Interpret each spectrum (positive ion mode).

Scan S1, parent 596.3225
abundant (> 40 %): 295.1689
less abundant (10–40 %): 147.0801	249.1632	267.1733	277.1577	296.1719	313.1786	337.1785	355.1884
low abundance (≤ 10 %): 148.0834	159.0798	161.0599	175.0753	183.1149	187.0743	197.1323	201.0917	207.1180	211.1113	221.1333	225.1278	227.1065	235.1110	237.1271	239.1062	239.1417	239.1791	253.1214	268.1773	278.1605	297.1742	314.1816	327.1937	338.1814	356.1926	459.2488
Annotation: Ranked ion formulas (unconfirmed): C34H46NO8+ (score 0.15, explains 97%). RT = 8.9 min

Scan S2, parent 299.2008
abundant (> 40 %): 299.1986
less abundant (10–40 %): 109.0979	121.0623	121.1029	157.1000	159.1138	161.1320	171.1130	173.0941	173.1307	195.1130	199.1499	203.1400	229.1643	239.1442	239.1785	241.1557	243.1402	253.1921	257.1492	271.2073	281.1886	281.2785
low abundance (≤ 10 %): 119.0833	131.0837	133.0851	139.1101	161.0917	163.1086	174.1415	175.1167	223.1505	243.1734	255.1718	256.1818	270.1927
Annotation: Best ion formula, uncertain: C20H27O2+. Confidence 0.88. RT = 8.9 min.
Peaks:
  m/z 131.0837 C10H11+
  m/z 139.1101 C9H15O+
  m/z 157.1000 C12H13+
  m/z 161.1320 C12H17+
  m/z 173.0941 C12H13O+
  m/z 173.1307 C13H17+
  m/z 199.1499 C15H19+
  m/z 239.1442 C17H19O+ (C3H8O lost)
  m/z 239.1785 C18H23+ (C2H4O2 lost)
  m/z 241.1557 C17H21O+ (C3H6O lost)
  m/z 243.1402 C16H19O2+ (C4H8 lost)
  m/z 243.1734 C17H23O+ (C3H4O lost)
  m/z 253.1921 C19H25+ (CH2O2 lost)
  m/z 255.1718 C18H23O+ (C2H4O lost)
  m/z 271.2073 C19H27O+ (CO lost)
  m/z 281.1886 C20H25O+ (H2O lost)
  m/z 299.1986 C20H27O2+ (precursor)

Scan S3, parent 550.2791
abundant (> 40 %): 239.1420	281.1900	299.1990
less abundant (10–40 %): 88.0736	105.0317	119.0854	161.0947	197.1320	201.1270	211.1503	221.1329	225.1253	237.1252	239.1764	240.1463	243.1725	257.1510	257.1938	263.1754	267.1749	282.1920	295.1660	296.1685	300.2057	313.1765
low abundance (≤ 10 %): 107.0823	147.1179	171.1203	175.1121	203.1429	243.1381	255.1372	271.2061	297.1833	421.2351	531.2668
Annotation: Ion C32H40NO7+, likely [M+NH4]+ of C32H36O7; structure open. Confidence 0.76. RT = 9.0 min.
Peaks:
  m/z 105.0317 C7H5O+
  m/z 119.0854 C9H11+
  m/z 147.1179 C11H15+
  m/z 161.0947 C11H13O+
  m/z 175.1121 C12H15O+
  m/z 197.1320 C15H17+
  m/z 201.1270 C14H17O+
  m/z 203.1429 C14H19O+
  m/z 221.1329 C17H17+
  m/z 225.1253 C16H17O+
  m/z 237.1252 C17H17O+
  m/z 239.1420 C17H19O+
  m/z 239.1764 C18H23+
  m/z 243.1381 C16H19O2+
  m/z 243.1725 C17H23O+
  m/z 255.1372 C17H19O2+
  m/z 257.1510 C17H21O2+
  m/z 267.1749 C19H23O+
  m/z 271.2061 C19H27O+
  m/z 281.1900 C20H25O+
  m/z 295.1660 C20H23O2+
  m/z 297.1833 C20H25O2+
  m/z 299.1990 C20H27O2+
  m/z 313.1765 C20H25O3+
  m/z 421.2351 C27H33O4+

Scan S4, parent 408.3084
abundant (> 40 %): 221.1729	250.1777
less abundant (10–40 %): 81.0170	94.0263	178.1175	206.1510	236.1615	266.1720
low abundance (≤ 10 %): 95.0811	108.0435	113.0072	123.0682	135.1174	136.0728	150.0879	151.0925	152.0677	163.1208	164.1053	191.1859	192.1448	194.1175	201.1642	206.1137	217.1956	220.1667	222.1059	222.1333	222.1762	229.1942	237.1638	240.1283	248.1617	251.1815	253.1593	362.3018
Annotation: Ranked ion formulas (unconfirmed): C24H42NO4+ (score 0.66, explains 86%). If right, neutral C24H41NO4, [M+H]+. Under C24H42NO4+: main product ions: 362.3018 C23H40NO2+, 266.1720 C15H24NO3+, 250.1777 C15H24NO2+, 248.1617 C15H22NO2+, 236.1615 C14H22NO2+, 221.1729 C11H25O4+, 217.1956 C16H25+, 194.1175 C11H16NO2+, 164.1053 C10H14NO+, 108.0435 C6H6NO+, 81.0170 CH5O4+. RT = 9.7 min

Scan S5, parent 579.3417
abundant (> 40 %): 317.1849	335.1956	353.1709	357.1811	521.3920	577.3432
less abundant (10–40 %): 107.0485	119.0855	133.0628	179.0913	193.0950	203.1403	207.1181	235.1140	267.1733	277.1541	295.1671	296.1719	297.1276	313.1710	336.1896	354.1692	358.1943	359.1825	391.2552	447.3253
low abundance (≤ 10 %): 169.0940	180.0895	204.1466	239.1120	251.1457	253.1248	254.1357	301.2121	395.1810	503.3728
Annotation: Composition C34H47N2O6+; not identified further. This ion alone may not settle the call. Confidence 0.95. RT = 9.9 min.
Peaks:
  m/z 107.0485 C7H7O+
  m/z 119.0855 C9H11+
  m/z 133.0628 C9H9O+
  m/z 179.0913 C7H15O5+
  m/z 193.0950 C10H13N2O2+
  m/z 207.1181 C16H15+
  m/z 235.1140 C17H15O+
  m/z 251.1457 C11H23O6+
  m/z 254.1357 C13H20NO4+
  m/z 267.1733 C19H23O+
  m/z 277.1541 C15H21N2O3+
  m/z 297.1276 C22H17O+
  m/z 313.1710 C22H21N2+
  m/z 317.1849 C18H25N2O3+
  m/z 335.1956 C18H27N2O4+
  m/z 354.1692 C21H24NO4+
  m/z 359.1825 C21H27O5+
  m/z 391.2552 C22H35N2O4+
  m/z 395.1810 C24H27O5+

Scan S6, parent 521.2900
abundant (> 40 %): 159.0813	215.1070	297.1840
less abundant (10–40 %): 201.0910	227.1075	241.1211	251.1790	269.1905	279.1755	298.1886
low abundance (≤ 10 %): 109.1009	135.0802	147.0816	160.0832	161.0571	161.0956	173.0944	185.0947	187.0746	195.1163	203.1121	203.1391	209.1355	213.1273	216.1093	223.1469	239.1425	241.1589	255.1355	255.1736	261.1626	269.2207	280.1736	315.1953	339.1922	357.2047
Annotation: Ranked ion formulas (unconfirmed): C32H41O6+ (score 0.38, explains 93%). RT = 9.9 min

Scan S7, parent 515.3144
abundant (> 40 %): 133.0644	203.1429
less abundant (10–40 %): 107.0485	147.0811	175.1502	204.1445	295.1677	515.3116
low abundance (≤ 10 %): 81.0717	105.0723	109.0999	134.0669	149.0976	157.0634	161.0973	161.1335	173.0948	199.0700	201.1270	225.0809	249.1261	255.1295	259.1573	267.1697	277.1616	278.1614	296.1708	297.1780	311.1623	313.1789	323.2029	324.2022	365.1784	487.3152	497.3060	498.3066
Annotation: Ranked ion formulas (unconfirmed): C26H47N2O6S+ (score 0.39, explains 100%). RT = 9.9 min

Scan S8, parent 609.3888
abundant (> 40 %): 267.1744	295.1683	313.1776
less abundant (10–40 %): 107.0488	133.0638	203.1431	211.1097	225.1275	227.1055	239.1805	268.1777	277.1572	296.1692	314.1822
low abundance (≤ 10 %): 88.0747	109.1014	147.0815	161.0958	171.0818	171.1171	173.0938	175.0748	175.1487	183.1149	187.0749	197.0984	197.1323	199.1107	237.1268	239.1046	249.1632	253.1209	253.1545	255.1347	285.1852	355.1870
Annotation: Ranked ion formulas (unconfirmed): C34H58O7P+ (score 0.10, explains 100%). RT = 10.0 min

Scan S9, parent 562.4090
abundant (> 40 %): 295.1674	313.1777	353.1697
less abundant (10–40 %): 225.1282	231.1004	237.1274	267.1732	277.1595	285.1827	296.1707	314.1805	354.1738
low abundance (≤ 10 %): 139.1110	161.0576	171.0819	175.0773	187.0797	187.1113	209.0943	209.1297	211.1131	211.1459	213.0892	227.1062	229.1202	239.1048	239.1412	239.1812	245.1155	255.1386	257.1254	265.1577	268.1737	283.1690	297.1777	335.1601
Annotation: Ion C33H56NO6+, likely [M+NH4]+ of C33H52O6; structure open. Confidence 0.78. RT = 10.2 min.
Peaks:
  m/z 139.1110 C9H15O+
  m/z 161.0576 C10H9O2+
  m/z 171.0819 C12H11O+
  m/z 187.1113 C13H15O+
  m/z 209.0943 C15H13O+
  m/z 209.1297 C16H17+
  m/z 211.1131 C15H15O+
  m/z 211.1459 C16H19+
  m/z 213.0892 C14H13O2+
  m/z 225.1282 C16H17O+
  m/z 227.1062 C15H15O2+
  m/z 229.1202 C15H17O2+
  m/z 231.1004 C14H15O3+
  m/z 237.1274 C17H17O+
  m/z 239.1048 C16H15O2+
  m/z 239.1412 C17H19O+
  m/z 239.1812 C18H23+
  m/z 245.1155 C15H17O3+
  m/z 255.1386 C17H19O2+
  m/z 265.1577 C19H21O+
  m/z 267.1732 C19H23O+
  m/z 277.1595 C20H21O+
  m/z 283.1690 C19H23O2+
  m/z 285.1827 C19H25O2+
  m/z 295.1674 C20H23O2+

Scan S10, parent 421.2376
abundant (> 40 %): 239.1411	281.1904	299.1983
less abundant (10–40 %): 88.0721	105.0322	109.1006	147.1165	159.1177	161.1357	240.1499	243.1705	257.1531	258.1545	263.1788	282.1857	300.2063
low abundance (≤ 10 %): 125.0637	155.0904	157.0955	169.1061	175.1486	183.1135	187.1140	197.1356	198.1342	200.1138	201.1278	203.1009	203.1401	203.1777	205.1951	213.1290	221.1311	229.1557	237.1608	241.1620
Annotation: Best ion formula, uncertain: C27H33O4+. Confidence 0.60. RT = 10.7 min.
Peaks:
  m/z 105.0322 C7H5O+
  m/z 109.1006 C8H13+
  m/z 147.1165 C11H15+
  m/z 159.1177 C12H15+
  m/z 175.1486 C13H19+
  m/z 201.1278 C14H17O+
  m/z 203.1777 C15H23+
  m/z 205.1951 C15H25+
  m/z 213.1290 C15H17O+
  m/z 221.1311 C17H17+
  m/z 229.1557 C16H21O+
  m/z 237.1608 C18H21+
  m/z 239.1411 C17H19O+
  m/z 257.1531 C17H21O2+
  m/z 263.1788 C20H23+
  m/z 281.1904 C20H25O+
  m/z 299.1983 C20H27O2+

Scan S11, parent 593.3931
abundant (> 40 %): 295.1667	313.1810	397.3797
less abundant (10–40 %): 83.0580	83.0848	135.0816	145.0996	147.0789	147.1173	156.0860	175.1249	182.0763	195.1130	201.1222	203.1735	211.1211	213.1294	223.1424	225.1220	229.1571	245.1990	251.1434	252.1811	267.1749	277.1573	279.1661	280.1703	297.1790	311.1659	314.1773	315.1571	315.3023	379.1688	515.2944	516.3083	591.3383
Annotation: Fragments with one fitting formula: 83.0848 C6H11+. RT = 11.0 min

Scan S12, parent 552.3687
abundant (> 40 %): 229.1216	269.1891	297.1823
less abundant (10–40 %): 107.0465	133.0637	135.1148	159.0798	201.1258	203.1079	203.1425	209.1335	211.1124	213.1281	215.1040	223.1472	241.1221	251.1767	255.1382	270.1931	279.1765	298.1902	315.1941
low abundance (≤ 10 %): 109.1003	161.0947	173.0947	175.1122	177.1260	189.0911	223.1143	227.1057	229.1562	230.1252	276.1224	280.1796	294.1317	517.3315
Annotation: Ranked ion formulas (unconfirmed): C34H50NO5+ (score 0.35, explains 95%). RT = 11.1 min

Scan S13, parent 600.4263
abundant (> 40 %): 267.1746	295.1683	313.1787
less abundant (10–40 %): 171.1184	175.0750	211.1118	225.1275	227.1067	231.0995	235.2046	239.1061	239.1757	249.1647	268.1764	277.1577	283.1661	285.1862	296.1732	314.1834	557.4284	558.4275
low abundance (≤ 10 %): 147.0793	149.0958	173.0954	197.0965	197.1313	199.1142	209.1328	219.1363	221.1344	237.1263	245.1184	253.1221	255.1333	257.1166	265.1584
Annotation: Ranked ion formulas (unconfirmed): C36H58NO6+ (score 0.58, explains 91%). Under C36H58NO6+: assigned ions: 313.1787 C20H25O3+, 295.1683 C20H23O2+, 285.1862 C19H25O2+, 283.1661 C19H23O2+, 277.1577 C20H21O+, 267.1746 C19H23O+, 265.1584 C19H21O+, 257.1166 C16H17O3+, 253.1221 C17H17O2+, 249.1647 C19H21+, 245.1184 C15H17O3+, 239.1061 C16H15O2+, 237.1263 C17H17O+, 235.2046 C16H27O+, 231.0995 C14H15O3+, 227.1067 C15H15O2+, 225.1275 C16H17O+, 221.1344 C17H17+, 219.1363 C14H19O2+, 211.1118 C15H15O+, 209.1328 C16H17+, 197.1313 C15H17+, 197.0965 C14H13O+, 175.0750 C11H11O2+, 173.0954 C12H13O+, 171.1184 C13H15+, 149.0958 C10H13O+, 147.0793 C10H11O+. RT = 11.7 min

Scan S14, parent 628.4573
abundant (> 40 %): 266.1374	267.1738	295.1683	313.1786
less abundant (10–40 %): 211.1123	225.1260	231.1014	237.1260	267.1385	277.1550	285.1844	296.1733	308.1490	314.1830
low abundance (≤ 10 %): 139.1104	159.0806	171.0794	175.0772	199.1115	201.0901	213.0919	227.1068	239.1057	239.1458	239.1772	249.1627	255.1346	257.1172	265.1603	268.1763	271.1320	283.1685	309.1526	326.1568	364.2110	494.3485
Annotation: Ranked ion formulas (unconfirmed): C38H62NO6+ (score 0.48, explains 93%). RT = 12.3 min

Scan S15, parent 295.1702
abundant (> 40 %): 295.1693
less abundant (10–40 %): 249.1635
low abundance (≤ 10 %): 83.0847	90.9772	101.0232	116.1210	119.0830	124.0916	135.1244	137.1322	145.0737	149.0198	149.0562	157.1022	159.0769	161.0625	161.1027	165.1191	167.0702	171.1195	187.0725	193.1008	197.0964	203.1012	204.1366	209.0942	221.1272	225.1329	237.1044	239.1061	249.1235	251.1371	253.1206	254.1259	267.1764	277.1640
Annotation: Best ion formula, uncertain: C20H23O2+. RT = 12.3 min

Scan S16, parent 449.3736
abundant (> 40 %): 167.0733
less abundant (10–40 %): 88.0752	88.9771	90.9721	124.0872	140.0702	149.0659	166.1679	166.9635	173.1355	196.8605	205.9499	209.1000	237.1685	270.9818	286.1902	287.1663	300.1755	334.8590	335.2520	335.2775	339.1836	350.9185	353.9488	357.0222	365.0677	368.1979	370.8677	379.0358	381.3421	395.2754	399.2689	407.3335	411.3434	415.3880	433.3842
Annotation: Composition C27H49N2O3+; not identified further. This ion alone may not settle the call. Much of the strong signal is not assigned to this ion. RT = 12.6 min

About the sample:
Organism or sample type: Euphorbia weberbaueri
Mass spectrometer: Maxis II q-TOF
Preparation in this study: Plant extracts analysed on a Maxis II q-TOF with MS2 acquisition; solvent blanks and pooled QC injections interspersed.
Dataset: Various plant parts
